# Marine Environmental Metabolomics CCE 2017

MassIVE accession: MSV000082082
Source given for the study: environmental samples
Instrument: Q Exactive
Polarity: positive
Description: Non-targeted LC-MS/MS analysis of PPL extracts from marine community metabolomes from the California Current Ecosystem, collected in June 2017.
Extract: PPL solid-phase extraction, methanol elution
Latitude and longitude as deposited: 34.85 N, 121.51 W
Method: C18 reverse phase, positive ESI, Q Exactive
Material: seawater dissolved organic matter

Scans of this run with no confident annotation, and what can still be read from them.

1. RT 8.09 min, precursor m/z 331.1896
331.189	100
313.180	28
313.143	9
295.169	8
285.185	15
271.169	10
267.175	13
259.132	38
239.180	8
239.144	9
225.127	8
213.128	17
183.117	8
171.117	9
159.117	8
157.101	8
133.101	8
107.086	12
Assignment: Small ions: 171.117 C13H15+, 133.101 C10H13+, 107.086 C8H11+.

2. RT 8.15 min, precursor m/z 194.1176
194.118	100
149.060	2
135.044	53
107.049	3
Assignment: Small ions: 107.049 C7H7O+.

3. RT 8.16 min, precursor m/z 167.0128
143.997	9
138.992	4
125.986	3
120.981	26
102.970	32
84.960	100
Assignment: Reads as inorganic or metal-containing ion.

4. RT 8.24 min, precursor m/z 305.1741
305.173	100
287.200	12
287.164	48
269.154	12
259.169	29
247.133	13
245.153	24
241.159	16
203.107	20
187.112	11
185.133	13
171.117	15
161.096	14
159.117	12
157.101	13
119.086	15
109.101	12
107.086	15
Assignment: Small ions: 171.117 C13H15+, 119.086 C9H11+, 107.086 C8H11+.

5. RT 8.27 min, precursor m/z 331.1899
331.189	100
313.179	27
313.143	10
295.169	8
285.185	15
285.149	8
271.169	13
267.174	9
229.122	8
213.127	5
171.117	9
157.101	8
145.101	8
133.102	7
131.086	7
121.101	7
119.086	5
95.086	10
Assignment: Small ions: 171.117 C13H15+, 133.102 C10H13+, 95.086 C7H11+.

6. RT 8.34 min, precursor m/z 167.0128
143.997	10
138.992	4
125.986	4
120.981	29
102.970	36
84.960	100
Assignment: Reads as inorganic or metal-containing ion.

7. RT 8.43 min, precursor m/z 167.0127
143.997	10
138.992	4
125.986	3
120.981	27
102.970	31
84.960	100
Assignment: Reads as inorganic or metal-containing ion.

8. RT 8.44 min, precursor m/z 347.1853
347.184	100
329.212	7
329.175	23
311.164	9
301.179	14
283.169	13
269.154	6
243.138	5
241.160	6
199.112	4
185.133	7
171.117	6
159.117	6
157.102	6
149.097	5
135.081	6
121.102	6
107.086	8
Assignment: Small ions: 171.117 C13H15+, 121.102 C9H13+, 107.086 C8H11+.

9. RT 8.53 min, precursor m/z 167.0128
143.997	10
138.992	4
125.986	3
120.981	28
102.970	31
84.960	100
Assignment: Reads as inorganic or metal-containing ion.

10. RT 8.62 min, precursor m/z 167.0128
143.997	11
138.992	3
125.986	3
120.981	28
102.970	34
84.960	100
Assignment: Reads as inorganic or metal-containing ion.

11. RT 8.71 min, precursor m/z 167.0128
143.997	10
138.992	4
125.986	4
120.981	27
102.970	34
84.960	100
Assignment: Reads as inorganic or metal-containing ion.

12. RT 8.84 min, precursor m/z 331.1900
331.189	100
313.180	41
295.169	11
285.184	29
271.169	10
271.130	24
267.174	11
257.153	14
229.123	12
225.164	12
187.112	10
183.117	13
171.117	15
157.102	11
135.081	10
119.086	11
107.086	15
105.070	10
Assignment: Small ions: 171.117 C13H15+, 119.086 C9H11+, 107.086 C8H11+.

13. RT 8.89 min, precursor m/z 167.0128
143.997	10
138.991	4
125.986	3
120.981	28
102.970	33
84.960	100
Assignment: Reads as inorganic or metal-containing ion.

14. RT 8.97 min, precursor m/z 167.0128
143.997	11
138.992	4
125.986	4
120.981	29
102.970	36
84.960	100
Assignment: Reads as inorganic or metal-containing ion.

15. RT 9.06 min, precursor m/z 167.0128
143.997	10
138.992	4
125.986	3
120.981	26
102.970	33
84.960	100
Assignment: Reads as inorganic or metal-containing ion.

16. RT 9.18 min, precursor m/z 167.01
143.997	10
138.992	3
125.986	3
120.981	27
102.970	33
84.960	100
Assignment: Reads as calcium adduct ion (CaC3H8N2O2Na+).

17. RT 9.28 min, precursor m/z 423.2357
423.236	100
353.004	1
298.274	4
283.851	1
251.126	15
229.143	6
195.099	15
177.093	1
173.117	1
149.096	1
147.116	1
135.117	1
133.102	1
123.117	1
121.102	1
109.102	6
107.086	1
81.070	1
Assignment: Small ions: 135.117 C10H15+, 109.102 C8H13+, 107.086 C8H11+.

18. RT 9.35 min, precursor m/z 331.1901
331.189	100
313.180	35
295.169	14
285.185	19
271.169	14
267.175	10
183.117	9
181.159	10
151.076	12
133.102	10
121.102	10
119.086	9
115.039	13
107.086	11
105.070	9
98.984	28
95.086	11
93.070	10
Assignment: Small ions: 151.076 C9H11O2+, 115.039 C5H7O3+, 107.086 C8H11+.

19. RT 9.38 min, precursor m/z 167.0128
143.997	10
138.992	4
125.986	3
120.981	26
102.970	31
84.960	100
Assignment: Reads as inorganic or metal-containing ion.

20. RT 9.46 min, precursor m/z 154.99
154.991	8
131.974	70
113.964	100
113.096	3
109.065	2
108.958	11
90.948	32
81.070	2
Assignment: Reads as iron adduct ion (FeC4H7N2O+).

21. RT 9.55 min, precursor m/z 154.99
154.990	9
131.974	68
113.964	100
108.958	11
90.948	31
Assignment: Reads as iron adduct ion (FeC4H7N2O+).

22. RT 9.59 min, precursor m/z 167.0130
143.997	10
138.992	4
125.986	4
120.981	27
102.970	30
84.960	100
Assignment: Reads as inorganic or metal-containing ion.

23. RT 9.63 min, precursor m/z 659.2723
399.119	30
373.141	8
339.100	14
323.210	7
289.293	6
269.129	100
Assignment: No annotation.

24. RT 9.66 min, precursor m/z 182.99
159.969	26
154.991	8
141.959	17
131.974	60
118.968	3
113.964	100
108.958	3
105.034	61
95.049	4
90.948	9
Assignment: Reads as inorganic or metal-containing ion.

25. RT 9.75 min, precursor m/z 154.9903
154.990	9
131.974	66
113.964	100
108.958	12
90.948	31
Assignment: Reads as inorganic or metal-containing ion.
